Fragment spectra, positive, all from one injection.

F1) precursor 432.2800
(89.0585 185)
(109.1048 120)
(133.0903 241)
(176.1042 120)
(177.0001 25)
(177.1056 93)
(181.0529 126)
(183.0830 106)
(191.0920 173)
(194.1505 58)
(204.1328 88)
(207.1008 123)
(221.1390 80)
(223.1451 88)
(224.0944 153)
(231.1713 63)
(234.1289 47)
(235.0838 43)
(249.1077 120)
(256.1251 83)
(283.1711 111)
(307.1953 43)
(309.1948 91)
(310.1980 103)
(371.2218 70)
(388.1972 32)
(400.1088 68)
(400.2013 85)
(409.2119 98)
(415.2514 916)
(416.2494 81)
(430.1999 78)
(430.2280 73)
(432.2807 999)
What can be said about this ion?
Tentative composition C18H42NO10+. Another ion of the same compound would help confirm this. Elutes at 140 s.
Assigned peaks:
  432.2807 C18H42NO10+ (precursor)
  416.2494 C17H38NO10+ (CH4 lost)
  415.2514 C18H39O10+ (NH3 lost)
  221.1390 C10H21O5+
  207.1008 C12H15O3+
  191.0920 C8H15O5+
  89.0585 C4H9O2+

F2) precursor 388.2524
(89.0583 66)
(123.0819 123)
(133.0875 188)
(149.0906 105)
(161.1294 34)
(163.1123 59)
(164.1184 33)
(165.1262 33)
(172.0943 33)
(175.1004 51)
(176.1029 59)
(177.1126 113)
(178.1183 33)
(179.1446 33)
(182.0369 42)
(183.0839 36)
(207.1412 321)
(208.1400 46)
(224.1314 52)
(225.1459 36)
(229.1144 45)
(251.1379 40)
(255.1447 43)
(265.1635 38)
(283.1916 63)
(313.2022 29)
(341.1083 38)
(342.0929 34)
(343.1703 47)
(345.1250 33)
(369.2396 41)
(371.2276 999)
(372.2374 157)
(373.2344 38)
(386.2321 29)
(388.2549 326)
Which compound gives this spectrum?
Likely Octaethylene glycol, OCCOCCOCCOCCOCCOCCOCCOCCO (C16H34O9, [M+NH4]+). A better scan would help confirm this. Elutes at 141 s.
Assigned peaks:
  388.2549 C16H38NO9+ (precursor)
  371.2276 C16H35O9+ (NH3 lost)
  255.1447 C10H23O7+
  177.1126 C8H17O4+ (*CCOCCOCCOCCO)
  163.1123 C11H15O+
  89.0583 C4H9O2+ (*CCOCCO)
Chance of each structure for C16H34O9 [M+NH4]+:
  Octaethylene glycol, OCCOCCOCCOCCOCCOCCOCCOCCO: 85%
  none of these: 15%

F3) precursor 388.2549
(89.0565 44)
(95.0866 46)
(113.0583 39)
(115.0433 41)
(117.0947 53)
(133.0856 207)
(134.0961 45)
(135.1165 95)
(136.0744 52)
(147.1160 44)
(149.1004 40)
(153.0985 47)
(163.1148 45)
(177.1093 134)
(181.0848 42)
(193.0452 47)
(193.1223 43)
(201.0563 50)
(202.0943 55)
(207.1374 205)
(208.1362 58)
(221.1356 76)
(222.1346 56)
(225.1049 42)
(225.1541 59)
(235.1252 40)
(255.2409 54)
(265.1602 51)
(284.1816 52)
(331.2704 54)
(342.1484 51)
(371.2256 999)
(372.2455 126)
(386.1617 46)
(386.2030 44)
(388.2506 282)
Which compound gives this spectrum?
Tentative composition C17H34N5O5+. Elutes at 142 s.
Assigned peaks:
  388.2506 C17H34N5O5+ (precursor)
  371.2256 C17H31N4O5+ (NH3 lost)
  225.1541 C7H21N4O4+
  222.1346 C9H20NO5+
  207.1374 C13H19O2+
  193.1223 C12H17O2+
  181.0848 C10H13O3+
  147.1160 C11H15+
  135.1165 C10H15+
  134.0961 C9H12N+
  95.0866 C7H11+

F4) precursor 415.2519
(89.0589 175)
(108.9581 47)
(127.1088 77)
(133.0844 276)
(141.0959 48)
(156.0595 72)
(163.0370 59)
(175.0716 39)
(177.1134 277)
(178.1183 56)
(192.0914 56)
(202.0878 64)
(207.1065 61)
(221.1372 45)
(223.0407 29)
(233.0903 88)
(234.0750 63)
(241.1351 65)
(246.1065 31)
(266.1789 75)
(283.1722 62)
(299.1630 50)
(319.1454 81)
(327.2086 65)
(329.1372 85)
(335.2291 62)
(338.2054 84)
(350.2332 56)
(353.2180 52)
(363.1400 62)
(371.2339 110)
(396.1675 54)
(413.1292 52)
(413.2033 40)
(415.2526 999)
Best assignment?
Composition C18H39O10+; not identified further. Elutes at 142 s.

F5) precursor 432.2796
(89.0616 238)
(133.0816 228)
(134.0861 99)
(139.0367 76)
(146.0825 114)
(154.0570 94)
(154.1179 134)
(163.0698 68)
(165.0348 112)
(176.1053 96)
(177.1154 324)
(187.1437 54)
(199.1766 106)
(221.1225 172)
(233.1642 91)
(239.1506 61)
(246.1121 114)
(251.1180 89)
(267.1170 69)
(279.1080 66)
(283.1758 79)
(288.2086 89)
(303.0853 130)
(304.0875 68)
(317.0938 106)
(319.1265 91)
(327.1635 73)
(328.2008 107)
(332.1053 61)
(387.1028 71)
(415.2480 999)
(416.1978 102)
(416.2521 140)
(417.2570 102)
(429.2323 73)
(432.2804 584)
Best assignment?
Tentative composition C18H42NO10+. Another ion of the same compound would help confirm this. Elutes at 142 s.

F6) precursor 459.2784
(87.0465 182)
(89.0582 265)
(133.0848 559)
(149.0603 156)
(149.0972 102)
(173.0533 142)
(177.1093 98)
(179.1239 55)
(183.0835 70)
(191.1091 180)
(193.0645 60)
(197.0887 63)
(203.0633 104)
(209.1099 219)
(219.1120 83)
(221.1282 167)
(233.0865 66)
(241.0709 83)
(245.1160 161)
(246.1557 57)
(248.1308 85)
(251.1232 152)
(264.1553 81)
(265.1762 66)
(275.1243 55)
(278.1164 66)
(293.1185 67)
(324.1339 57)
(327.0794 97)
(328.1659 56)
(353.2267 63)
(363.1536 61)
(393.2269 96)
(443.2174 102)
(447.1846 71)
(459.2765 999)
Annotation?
Composition C20H43O11+; not identified further. A better scan would help confirm this. Elutes at 143 s.

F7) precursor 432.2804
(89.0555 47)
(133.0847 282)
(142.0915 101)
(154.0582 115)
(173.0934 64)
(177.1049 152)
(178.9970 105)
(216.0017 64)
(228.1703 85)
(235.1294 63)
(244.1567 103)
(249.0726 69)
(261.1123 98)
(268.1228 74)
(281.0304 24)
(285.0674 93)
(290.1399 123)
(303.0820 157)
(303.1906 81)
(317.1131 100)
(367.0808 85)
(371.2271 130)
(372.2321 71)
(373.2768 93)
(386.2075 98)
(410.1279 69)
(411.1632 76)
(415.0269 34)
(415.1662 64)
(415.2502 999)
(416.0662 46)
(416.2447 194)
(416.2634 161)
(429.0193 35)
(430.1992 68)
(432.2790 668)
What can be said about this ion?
Tentative composition C18H42NO10+. Another ion of the same compound would help confirm this. Elutes at 144 s.
Assigned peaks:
  432.2790 C18H42NO10+ (precursor)
  415.2502 C18H39O10+ (NH3 lost)
  371.2271 C16H35O9+ (C2H7NO lost)
  133.0847 C6H13O3+

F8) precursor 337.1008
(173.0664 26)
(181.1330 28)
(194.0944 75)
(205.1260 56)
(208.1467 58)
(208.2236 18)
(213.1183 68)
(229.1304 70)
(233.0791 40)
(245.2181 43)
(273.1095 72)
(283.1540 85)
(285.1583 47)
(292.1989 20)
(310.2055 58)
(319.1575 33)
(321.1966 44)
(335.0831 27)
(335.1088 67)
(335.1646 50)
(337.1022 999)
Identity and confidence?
Tentative composition C18H18NaO5+. Another ion of the same compound would help confirm this. Elutes at 145 s.

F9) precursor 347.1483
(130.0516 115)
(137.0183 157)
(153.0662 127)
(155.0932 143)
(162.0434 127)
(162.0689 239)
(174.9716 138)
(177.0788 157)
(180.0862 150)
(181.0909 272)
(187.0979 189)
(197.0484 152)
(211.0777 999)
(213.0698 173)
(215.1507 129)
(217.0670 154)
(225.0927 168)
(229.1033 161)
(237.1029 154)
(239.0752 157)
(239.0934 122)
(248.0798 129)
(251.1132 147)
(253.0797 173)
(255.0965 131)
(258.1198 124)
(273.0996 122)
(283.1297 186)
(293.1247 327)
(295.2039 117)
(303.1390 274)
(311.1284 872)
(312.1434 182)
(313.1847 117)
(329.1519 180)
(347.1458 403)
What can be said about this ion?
Tentative composition C19H23O6+. A better scan would help confirm this. Much of the strong signal is not assigned to this ion. Elutes at 146 s.

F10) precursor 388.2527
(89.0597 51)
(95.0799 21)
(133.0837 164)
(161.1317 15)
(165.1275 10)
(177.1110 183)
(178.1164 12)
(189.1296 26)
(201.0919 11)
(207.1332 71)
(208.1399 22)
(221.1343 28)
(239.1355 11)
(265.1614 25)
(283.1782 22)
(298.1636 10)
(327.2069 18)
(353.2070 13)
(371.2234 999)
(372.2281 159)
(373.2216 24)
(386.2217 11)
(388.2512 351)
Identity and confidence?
Composition C16H38NO9+; not identified further. A better scan would help confirm this. Elutes at 146 s.

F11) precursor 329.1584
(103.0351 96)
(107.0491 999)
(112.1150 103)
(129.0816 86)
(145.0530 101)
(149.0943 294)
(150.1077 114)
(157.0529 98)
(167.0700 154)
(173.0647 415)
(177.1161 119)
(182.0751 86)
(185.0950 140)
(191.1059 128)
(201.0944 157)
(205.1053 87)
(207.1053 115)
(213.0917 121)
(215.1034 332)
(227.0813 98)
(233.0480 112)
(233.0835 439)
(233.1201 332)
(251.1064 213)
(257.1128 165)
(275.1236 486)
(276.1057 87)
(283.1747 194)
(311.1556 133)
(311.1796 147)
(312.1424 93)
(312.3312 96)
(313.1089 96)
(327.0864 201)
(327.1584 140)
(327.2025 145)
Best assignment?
Tentative composition C16H25O7+. Much of the strong signal is not assigned to this ion. Elutes at 147 s.

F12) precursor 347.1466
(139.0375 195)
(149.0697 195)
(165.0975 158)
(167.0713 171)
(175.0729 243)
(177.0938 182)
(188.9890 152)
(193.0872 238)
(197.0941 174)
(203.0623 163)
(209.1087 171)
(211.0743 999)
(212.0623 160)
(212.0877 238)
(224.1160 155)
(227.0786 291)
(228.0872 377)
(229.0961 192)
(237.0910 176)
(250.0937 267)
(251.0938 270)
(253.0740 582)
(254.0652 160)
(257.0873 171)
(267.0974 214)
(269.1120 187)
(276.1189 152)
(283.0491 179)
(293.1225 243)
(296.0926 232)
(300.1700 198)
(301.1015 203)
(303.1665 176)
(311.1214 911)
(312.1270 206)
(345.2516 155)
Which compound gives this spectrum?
Tentative composition C19H23O6+. A better scan would help confirm this. Much of the strong signal is not assigned to this ion. Elutes at 147 s.

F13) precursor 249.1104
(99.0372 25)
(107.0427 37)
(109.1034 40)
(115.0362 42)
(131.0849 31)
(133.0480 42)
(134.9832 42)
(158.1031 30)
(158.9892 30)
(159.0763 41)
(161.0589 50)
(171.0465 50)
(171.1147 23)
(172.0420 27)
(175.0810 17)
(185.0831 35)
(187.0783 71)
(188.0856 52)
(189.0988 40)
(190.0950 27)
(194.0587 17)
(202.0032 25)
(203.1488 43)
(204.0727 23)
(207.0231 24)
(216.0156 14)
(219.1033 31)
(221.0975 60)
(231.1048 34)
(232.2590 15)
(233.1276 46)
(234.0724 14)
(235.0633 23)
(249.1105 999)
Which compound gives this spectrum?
Tentative composition C14H17O4+. A better scan would help confirm this. Elutes at 149 s.

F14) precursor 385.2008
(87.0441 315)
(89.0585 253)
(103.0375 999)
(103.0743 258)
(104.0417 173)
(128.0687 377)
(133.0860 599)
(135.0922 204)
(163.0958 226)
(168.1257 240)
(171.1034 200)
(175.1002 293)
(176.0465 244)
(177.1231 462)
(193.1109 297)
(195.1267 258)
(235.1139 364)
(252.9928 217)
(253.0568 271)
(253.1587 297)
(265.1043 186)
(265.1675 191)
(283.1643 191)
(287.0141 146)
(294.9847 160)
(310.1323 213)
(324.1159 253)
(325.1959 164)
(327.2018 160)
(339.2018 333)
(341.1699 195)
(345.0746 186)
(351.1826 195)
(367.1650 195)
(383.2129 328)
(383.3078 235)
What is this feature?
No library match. No confident formula. Mass differences fit C5H8O4 to 253.1587. Fragments with one fitting formula: 103.0375 C4H7O3+, 89.0585 C4H9O2+, 87.0441 C4H7O2+. Elutes at 149 s.

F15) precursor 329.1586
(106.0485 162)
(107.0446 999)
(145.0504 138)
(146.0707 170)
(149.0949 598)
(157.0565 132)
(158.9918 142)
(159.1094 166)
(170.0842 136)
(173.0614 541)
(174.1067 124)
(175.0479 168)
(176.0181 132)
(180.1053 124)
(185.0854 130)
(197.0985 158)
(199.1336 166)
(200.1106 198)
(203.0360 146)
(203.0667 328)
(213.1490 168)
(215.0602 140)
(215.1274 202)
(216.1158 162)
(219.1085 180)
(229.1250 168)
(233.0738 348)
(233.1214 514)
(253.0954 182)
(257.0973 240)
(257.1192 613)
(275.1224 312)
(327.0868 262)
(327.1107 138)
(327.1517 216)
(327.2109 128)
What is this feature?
Tentative composition C16H25O7+. Much of the strong signal is not assigned to this ion. Elutes at 149 s.

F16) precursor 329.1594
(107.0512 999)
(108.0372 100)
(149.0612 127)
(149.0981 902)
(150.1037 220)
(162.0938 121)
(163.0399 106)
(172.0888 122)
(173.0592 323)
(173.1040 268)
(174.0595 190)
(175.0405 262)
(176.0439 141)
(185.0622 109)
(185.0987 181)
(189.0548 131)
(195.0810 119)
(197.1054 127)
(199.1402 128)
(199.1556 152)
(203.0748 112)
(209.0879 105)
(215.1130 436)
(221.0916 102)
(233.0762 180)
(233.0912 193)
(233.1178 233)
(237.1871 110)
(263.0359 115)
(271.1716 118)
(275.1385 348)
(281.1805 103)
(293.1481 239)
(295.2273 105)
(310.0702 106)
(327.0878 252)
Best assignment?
Composition C16H25O7+; not identified further. A better scan would help confirm this. Much of the strong signal is not assigned to this ion. Elutes at 150 s.

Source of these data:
Species: Homo sapiens
MS platform: maXis
Preparation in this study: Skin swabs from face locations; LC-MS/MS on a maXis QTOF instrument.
Sample metadata: material: facial skin swab; treatment: Colgate facial cleanser; time: day 1, 4 hours after first use
Dataset: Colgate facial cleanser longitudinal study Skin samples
